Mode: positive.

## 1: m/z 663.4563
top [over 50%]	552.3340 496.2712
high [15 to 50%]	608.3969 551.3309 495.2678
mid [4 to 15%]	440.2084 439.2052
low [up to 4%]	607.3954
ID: [M+H]+ of C42H63O4P, probably Tris(2,4-di-tert-butylphenyl)phosphate, CC(C)(C)c1ccc(OP(=O)(Oc2ccc(C(C)(C)C)cc2C(C)(C)C)Oc2ccc(C(C)(C)C)cc2C(C)(C)C)c(C(C)(C)C)c1. Eluted at 21.3 min.

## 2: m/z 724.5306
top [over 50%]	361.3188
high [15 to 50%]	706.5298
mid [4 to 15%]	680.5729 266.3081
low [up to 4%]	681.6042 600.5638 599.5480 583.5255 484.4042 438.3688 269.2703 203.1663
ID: Ion formula probably C41H75NO7P+. This scan alone may not settle the call. Eluted at 20.2 min.

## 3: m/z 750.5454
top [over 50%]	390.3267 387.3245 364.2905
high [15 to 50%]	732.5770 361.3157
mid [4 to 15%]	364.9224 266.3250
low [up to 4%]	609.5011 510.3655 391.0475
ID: Ion formula probably C43H77NO7P+. Likely class: Glycerophospholipids. This scan alone may not settle the call. Eluted at 20.5 min.

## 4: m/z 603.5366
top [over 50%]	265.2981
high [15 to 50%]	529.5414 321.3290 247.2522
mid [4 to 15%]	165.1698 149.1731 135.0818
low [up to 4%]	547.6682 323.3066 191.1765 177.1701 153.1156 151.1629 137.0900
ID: Ion formula probably C39H71O4+. Some main peaks are unassigned, so the spectrum may be mixed. Eluted at 21.1 min.

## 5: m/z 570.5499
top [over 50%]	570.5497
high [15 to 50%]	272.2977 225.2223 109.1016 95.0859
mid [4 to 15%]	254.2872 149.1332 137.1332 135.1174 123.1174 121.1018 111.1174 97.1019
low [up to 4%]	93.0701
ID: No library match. No formula scored well. Low-mass fragments fit 149.1332 C11H17+, 137.1332 C10H17+, 135.1174 C10H15+, 123.1174 C9H15+, 121.1018 C9H13+, 111.1174 C8H15+, 109.1016 C8H13+, 97.1019 C7H13+, 95.0859 C7H11+, 93.0701 C7H9+. Eluted at 20.1 min.

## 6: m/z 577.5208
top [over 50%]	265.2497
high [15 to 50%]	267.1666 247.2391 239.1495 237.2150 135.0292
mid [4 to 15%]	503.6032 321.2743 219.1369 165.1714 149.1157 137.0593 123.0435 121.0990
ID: Ion formula probably C37H69O4+. Some main peaks are unassigned, so the spectrum may be mixed. Eluted at 21.1 min.

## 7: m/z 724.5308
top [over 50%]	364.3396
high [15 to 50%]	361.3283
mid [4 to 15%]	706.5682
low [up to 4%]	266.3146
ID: Composition C41H75NO7P+; not identified further. This scan alone may not settle the call. Some main peaks are unassigned, so the spectrum may be mixed. Eluted at 20.4 min.

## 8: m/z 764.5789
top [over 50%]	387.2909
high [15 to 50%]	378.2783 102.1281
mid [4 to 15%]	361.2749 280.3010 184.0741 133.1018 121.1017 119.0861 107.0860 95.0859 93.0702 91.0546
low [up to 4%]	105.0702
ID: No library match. No formula scored well. Low-mass fragments fit 119.0861 C9H11+, 102.1281 C6H16N+, 95.0859 C7H11+, 93.0702 C7H9+, 91.0546 C7H7+. Eluted at 21.3 min.

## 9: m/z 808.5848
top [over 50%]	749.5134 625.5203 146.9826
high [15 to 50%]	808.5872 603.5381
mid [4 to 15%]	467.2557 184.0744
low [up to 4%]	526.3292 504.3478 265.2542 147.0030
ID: Ion formula probably C44H84NNaO8P+. Likely class: Glycerophospholipids. Eluted at 20.8 min.
Fragment ions: 808.5872 precursor; 749.5134 C41H75NaO8P+ (loss of C3H9N); 603.5381 C39H71O4+; 467.2557 C23H41NaO6P+; 146.9826 C2H5NaO4P+

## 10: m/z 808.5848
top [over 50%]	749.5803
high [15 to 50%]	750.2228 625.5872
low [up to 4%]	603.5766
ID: Ion formula probably C44H84NNaO8P+. This scan alone may not settle the call. Eluted at 20.8 min.

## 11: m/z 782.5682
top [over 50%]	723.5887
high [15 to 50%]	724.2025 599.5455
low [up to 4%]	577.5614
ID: Ion formula probably C42H82NNaO8P+. This scan alone may not settle the call. Some main peaks are unassigned, so the spectrum may be mixed. Eluted at 20.6 min.

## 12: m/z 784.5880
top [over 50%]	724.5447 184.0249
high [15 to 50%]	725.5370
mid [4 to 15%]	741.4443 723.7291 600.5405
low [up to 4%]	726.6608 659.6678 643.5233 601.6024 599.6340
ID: Likely formula C44H82NO8P ([M+H]+, ion C44H83NO8P+). Likely class: Glycerophospholipids. Eluted at 20.2 min.
Fragment ions: 725.5370 C41H76NO7P+•; 724.5447 C42H77O7P+•; 184.0249 C7H6NO5+

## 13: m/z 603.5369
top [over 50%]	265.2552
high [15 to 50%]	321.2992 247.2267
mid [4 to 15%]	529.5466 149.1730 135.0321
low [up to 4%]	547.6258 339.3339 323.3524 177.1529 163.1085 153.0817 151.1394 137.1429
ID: Composition C39H71O4+; not identified further. This scan alone may not settle the call. Eluted at 21.3 min.

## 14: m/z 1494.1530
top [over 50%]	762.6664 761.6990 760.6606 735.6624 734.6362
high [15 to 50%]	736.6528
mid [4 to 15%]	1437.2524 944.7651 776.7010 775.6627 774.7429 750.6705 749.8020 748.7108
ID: Ion formula probably C80H164N2NaO16P2+. This ion alone may not settle the call. Some main peaks are unassigned, so the spectrum may be mixed. Eluted at 20.5 min.

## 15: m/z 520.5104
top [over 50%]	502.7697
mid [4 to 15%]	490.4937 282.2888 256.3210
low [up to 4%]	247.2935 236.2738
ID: Likely inorganic or metal-containing ion. Eluted at 20.9 min.

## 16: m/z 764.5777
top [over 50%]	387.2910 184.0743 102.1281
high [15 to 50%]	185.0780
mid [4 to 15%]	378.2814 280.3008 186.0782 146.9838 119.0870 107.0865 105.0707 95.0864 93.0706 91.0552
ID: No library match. No formula scored well. Low-mass fragments fit 107.0865 C8H11+, 105.0707 C8H9+, 102.1281 C6H16N+, 95.0864 C7H11+, 93.0706 C7H9+, 91.0552 C7H7+. Eluted at 21.4 min.

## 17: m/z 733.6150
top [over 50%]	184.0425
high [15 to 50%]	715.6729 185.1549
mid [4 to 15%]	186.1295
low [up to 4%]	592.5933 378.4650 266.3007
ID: Ion formula probably C41H84N2O6P+. What was isolated is the M+2 isotope of that ion. Eluted at 20.5 min.

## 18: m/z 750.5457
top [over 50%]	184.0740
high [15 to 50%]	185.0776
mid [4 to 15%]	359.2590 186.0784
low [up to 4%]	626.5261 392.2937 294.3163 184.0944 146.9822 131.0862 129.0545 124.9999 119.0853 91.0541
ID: Ion formula probably C43H77NO7P+. Likely class: Glycerophospholipids. Eluted at 20.9 min.
Fragment ions: 359.2590 C23H35O3+; 184.0740 C5H15NO4P+

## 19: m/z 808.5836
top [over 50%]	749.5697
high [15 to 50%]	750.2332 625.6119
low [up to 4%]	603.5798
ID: Ion formula probably C44H84NNaO8P+. This scan alone may not settle the call. Eluted at 20.7 min.

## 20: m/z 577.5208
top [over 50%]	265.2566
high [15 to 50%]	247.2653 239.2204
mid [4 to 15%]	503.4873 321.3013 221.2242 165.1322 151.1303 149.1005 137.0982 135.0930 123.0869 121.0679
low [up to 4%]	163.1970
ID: Ion formula probably C37H69O4+. This scan alone may not settle the call. Some main peaks are unassigned, so the spectrum may be mixed. Eluted at 21.0 min.

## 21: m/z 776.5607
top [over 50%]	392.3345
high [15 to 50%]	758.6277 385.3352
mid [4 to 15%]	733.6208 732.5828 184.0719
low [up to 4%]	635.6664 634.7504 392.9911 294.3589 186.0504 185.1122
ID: Ion formula probably C45H79NO7P+. This scan alone may not settle the call. Eluted at 21.8 min.

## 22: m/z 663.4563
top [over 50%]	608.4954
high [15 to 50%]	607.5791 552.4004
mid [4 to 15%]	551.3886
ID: Composition C42H64O4P+; not identified further. This scan alone may not settle the call. Some main peaks are unassigned, so the spectrum may be mixed. Eluted at 21.4 min.

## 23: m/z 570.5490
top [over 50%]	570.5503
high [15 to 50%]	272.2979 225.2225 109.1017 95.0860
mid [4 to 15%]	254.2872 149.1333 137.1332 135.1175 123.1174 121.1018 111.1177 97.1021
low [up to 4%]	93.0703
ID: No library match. No formula scored well. Low-mass fragments fit 149.1333 C11H17+, 137.1332 C10H17+, 135.1175 C10H15+, 123.1174 C9H15+, 121.1018 C9H13+, 111.1177 C8H15+, 109.1017 C8H13+, 97.1021 C7H13+, 95.0860 C7H11+, 93.0703 C7H9+. Eluted at 20.0 min.

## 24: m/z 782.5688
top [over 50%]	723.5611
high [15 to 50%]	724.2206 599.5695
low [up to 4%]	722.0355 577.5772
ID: Probably PC O-34:2;O, C42H82NO8P, as [M+Na]+. This scan alone may not settle the call. Eluted at 20.5 min.
Fragment ions: 723.5611 C42H78NO6P+•

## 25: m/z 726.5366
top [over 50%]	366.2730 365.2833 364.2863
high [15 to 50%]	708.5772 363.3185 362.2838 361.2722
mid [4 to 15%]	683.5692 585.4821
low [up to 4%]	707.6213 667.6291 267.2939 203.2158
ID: Ion formula probably C41H75NO7P+. What was isolated is the M+2 isotope of that ion. Eluted at 20.3 min.

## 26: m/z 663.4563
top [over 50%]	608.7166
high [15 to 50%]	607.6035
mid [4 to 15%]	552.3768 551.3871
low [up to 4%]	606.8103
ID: Composition C42H64O4P+; not identified further. This scan alone may not settle the call. Some main peaks are unassigned, so the spectrum may be mixed. Eluted at 21.3 min.

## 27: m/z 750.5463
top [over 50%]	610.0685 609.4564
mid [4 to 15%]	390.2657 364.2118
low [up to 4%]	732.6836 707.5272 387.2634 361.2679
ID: Composition C43H77NO7P+; not identified further. This scan alone may not settle the call. Some main peaks are unassigned, so the spectrum may be mixed. Eluted at 20.1 min.

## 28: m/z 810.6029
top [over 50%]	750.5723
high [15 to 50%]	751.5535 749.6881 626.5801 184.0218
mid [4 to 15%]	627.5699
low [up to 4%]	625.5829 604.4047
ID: Ion formula probably C46H85NO8P+. This scan alone may not settle the call. Eluted at 20.9 min.

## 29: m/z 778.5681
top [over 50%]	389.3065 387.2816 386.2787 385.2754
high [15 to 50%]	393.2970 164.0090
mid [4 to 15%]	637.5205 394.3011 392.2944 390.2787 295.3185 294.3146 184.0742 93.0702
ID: Ion formula probably C45H79NO7P+. What was isolated is the M+2 isotope of that ion. Eluted at 21.6 min.

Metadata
Source: Homo sapiens
Mass spectrometer: LTQ Orbitrap Velos
Study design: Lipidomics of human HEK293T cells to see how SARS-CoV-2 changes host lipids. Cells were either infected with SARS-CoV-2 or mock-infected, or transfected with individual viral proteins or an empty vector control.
Material: cells
Treatment: viral protein orf9c plasmid
Time: 48 h
Strain: HEK293T
Title: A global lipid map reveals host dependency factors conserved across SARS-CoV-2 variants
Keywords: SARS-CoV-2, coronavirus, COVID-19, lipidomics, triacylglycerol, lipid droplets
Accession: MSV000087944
